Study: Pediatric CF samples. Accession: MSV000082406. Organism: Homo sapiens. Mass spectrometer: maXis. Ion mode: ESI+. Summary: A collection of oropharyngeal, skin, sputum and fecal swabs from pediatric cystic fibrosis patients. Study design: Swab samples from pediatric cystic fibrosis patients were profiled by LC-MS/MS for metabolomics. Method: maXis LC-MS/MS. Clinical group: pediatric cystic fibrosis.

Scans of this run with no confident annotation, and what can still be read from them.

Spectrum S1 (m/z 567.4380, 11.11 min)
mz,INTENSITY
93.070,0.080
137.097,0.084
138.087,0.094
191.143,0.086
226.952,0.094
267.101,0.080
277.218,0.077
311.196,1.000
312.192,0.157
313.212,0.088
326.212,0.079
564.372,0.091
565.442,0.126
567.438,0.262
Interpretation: Ion formula probably C37H59O4+. This ion alone may not settle the call. Much of the strong signal is not assigned to this ion.

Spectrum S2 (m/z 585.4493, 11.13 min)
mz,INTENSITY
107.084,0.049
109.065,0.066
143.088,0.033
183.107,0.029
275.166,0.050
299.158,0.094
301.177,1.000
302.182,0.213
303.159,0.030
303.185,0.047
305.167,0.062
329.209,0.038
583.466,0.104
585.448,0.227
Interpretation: Ion formula probably C37H61O5+.
Fragment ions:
  m/z 109.065 C7H9O+
  m/z 301.177 C19H25O3+
  m/z 585.448 C37H61O5+ (precursor)

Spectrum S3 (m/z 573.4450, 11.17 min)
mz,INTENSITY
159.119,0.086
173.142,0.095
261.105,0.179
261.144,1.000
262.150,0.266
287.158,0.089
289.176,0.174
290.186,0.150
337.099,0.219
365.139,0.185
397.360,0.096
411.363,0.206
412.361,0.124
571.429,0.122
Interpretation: No confident match or formula.

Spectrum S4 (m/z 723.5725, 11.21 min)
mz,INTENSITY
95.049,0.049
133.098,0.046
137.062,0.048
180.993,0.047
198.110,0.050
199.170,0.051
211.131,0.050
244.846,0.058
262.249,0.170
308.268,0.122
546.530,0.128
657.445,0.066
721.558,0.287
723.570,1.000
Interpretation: Fragments with one fitting formula: 95.049 C6H7O+.

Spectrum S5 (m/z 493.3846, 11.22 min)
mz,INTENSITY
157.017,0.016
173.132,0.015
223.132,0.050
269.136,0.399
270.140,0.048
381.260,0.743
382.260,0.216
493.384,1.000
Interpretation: Likely formula C28H54O5 ([M+Na]+, ion C28H54NaO5+).
Structure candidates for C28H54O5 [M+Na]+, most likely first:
  2-ethylhexyl 6-[6-(2-ethylhexoxy)-6-oxohexoxy]hexanoate, CCCCC(CC)COC(=O)CCCCCOCCCCCC(=O)OCC(CC)CCCC 0.21
  CCCCC(CC)COC(=O)CC(OCC(CC)CCCC)C(=O)OCC(CC)CCCC (in silico) 0.03
  not listed 0.76
Fragment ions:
  m/z 223.132 C13H19O3+
  m/z 269.136 C12H22NaO5+
  m/z 381.260 C20H38NaO5+

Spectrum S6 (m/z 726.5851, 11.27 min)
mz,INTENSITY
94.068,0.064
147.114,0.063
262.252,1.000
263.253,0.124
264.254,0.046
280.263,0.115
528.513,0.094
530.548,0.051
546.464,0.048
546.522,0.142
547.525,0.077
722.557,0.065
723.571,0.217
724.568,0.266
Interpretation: Likely formula C42H79NO8 ([M+H]+, ion C42H80NO8+).
Fragment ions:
  m/z 262.252 C18H32N+
  m/z 280.263 C18H34NO+
  m/z 528.513 C36H66NO+
  m/z 546.522 C36H68NO2+

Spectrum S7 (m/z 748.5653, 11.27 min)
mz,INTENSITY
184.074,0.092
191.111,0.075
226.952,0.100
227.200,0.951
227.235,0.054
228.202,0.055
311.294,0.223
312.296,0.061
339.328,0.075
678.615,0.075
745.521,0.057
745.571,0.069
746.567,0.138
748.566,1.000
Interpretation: Probably HexCer 36:2;O2, C42H79NO8, as [M+Na]+. This ion alone may not settle the call.
Fragment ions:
  m/z 227.200 C14H27O2+
  m/z 311.294 C20H39O2+
  m/z 748.566 C42H79NNaO8+ (precursor)

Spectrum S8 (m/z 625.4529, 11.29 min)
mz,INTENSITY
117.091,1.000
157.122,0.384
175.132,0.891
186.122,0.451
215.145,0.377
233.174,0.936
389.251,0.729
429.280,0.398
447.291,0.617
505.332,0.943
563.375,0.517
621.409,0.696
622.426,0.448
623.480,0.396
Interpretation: Fragments with one fitting formula: 157.122 C9H17O2+, 117.091 C6H13O2+.

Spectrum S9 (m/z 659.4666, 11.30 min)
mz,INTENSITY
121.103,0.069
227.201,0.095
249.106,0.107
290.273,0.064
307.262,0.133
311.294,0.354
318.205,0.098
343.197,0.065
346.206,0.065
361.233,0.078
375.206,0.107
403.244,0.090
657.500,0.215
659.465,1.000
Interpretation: No annotation.

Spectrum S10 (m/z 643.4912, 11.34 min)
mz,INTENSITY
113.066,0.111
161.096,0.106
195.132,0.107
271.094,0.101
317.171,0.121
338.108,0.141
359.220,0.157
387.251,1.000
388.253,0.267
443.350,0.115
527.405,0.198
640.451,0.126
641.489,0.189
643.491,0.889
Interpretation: Ion formula probably C40H67O6+.
Fragment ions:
  m/z 161.096 C11H13O+
  m/z 359.220 C22H31O4+
  m/z 387.251 C24H35O4+
  m/z 443.350 C29H47O3+

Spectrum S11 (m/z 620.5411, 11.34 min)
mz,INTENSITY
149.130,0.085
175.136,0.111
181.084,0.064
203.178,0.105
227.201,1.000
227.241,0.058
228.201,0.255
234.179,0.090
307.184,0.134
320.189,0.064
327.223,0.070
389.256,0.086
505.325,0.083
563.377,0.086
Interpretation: Ion formula probably C35H74NO7+. A better scan would help confirm this.
Structure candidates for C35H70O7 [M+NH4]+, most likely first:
  CCCCCCCCCCCCCOCCOCCOCCOCCOCCOC(=O)CCCCCCCCCCC 0.37
  not listed 0.63
Fragment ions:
  m/z 181.084 C10H13O3+
  m/z 203.178 C15H23+
  m/z 227.201 C14H27O2+

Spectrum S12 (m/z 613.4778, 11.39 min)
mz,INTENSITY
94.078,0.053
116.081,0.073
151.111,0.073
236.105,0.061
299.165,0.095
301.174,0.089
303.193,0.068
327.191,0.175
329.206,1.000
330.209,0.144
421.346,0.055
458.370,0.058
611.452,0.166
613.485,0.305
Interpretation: Ion formula probably C39H65O5+. A better scan would help confirm this. Much of the strong signal is not assigned to this ion.

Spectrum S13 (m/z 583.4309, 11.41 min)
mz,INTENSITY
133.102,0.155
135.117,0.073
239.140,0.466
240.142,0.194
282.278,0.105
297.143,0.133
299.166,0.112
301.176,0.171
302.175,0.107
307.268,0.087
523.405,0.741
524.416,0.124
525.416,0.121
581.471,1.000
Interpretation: Ion formula probably C35H60NaO5+. This ion alone may not settle the call. Much of the strong signal is not assigned to this ion.

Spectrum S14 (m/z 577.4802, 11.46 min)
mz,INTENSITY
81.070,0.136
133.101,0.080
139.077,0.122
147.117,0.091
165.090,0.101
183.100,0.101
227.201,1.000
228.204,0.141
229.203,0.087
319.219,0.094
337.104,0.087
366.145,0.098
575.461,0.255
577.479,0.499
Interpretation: Fragments with one fitting formula: 147.117 C11H15+, 133.101 C10H13+, 81.070 C6H9+.

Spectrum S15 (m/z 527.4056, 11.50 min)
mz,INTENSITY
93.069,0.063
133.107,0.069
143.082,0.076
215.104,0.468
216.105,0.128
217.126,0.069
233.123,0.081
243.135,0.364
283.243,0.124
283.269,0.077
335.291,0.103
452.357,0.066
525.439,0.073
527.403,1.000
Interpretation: Ion formula probably C29H55N2O6+. A better scan would help confirm this.

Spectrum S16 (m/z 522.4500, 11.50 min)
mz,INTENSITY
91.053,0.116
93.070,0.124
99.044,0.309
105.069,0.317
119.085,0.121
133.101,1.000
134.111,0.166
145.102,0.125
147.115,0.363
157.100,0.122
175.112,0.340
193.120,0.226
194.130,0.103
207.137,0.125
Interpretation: Ion formula probably C32H60NO4+.
Fragment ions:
  m/z 93.070 C7H9+
  m/z 99.044 C5H7O2+
  m/z 105.069 C8H9+
  m/z 119.085 C9H11+
  m/z 133.101 C10H13+
  m/z 157.100 C12H13+
  m/z 175.112 C12H15O+
  m/z 194.130 C12H18O2+•
  m/z 207.137 C13H19O2+

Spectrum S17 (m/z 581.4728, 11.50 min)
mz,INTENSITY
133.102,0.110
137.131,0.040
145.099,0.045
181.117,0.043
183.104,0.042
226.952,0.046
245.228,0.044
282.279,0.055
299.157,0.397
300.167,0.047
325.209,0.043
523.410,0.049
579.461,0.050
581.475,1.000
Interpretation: Ion formula probably C33H66NaO6+. This ion alone may not settle the call.

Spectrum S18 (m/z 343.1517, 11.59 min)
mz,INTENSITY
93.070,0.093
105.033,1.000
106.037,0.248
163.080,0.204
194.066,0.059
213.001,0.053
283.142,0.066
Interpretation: [M+H]+ of C20H22O5; best candidate, uncertain: Di(propylene glycol) dibenzoate, CC(COCC(C)OC(=O)c1ccccc1)OC(=O)c1ccccc1. A better scan would help confirm this.
Structure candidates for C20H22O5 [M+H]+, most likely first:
  Di(propylene glycol) dibenzoate, CC(COCC(C)OC(=O)c1ccccc1)OC(=O)c1ccccc1 0.55
  3-(2-benzoyloxypropoxy)propyl benzoate, CC(COCCCOC(=O)c1ccccc1)OC(=O)c1ccccc1 0.13
  2-(2-benzoyloxypropoxy)propyl benzoate, CC(COC(=O)c1ccccc1)OCC(C)OC(=O)c1ccccc1 0.07
  not listed 0.25
Fragment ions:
  m/z 93.070 C7H9+
  m/z 105.033 C7H5O+

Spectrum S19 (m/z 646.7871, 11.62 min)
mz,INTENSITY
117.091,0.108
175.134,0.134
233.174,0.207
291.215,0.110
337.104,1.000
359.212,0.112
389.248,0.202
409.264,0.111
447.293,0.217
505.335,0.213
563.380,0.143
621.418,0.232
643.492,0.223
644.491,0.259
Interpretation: Fragments with one fitting formula: 117.091 C6H13O2+.

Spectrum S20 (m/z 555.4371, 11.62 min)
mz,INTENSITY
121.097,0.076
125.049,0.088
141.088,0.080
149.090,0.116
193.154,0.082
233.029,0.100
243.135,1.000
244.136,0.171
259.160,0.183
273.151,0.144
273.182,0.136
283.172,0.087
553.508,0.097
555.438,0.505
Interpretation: Ion formula probably C31H59N2O6+. A better scan would help confirm this.

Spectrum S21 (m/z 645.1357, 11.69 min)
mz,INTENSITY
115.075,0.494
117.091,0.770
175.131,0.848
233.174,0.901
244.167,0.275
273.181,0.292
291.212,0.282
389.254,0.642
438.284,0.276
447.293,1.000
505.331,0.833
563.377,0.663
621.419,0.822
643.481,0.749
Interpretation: Fragments with one fitting formula: 117.091 C6H13O2+.

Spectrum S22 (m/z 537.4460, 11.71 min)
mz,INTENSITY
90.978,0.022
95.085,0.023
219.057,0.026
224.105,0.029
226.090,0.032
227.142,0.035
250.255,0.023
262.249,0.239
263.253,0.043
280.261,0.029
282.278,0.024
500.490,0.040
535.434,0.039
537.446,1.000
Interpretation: The ion is C31H62NaO5+. This ion alone may not settle the call.

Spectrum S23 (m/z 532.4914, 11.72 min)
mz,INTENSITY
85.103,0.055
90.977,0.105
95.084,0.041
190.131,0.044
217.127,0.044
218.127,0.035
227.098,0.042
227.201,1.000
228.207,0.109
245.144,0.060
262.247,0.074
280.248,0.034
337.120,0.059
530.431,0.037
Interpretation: Likely formula C31H62O5 ([M+NH4]+, ion C31H66NO5+). A better scan would help confirm this.
Structure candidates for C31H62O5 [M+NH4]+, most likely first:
  2-[2-(2-tridecoxyethoxy)ethoxy]ethyl dodecanoate, CCCCCCCCCCCCCOCCOCCOCCOC(=O)CCCCCCCCCCC 0.44
  not listed 0.56
Fragment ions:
  m/z 227.201 C14H27O2+

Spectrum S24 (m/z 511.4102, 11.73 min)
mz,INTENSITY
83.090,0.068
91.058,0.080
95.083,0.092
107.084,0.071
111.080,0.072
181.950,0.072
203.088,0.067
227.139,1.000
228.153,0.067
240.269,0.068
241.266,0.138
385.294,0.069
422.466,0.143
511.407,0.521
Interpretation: Candidate ion formulas, none certain: C29H55N2O5+ (score 0.10, explains 33%).

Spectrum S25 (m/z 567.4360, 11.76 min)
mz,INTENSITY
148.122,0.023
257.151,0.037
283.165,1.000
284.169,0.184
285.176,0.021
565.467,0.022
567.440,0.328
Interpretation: Ion formula probably C37H59O4+. A better scan would help confirm this. Much of the strong signal is not assigned to this ion.

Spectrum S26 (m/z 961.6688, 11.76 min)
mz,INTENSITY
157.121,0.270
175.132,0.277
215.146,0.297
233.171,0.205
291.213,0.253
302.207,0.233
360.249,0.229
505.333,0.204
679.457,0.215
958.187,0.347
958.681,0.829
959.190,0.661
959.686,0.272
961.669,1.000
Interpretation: No annotation.

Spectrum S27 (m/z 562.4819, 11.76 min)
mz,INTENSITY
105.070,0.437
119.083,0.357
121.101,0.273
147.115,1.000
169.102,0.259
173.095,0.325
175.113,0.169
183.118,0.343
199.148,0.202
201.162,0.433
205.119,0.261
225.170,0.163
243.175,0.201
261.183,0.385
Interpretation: Ion formula probably C35H64NO4+.
Structure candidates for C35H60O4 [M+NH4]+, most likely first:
  CCC=CCC=CCC=CCC=CCCCCC(=O)OC(CCCCCCCC)CCCCCCCC(=O)O 0.13
  CCC=CCC=CCC=CCC=CCCCCC(=O)OC(CCCCC)CCCCCCCCCCC(=O)O 0.09
  CCC=CCC=CCC=CCC=CCCCCC(=O)OC(CCCCCCCCCCC)CCCCC(=O)O 0.05
  CCC=CCC=CCC=CCC=CCCC(=O)OC(CCCCCCCCCC)CCCCCCCC(=O)O 0.05
  not listed 0.68
Fragment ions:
  m/z 105.070 C8H9+
  m/z 121.101 C9H13+
  m/z 147.115 C11H15+
  m/z 173.095 C12H13O+
  m/z 199.148 C15H19+
  m/z 201.162 C15H21+
  m/z 243.175 C17H23O+
  m/z 261.183 C17H25O2+

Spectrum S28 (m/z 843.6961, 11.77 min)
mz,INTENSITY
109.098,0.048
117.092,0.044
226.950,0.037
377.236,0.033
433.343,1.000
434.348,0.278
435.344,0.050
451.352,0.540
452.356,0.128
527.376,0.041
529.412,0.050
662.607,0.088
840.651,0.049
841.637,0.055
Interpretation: Ion formula probably C58H92NaO2+.
Fragment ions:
  m/z 451.352 C29H48NaO2+

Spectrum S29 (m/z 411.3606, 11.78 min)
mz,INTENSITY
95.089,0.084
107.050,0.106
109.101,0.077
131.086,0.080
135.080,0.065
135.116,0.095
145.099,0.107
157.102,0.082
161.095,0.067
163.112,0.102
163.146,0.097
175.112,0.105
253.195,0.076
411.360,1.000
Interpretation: Ion formula probably C29H47O+.
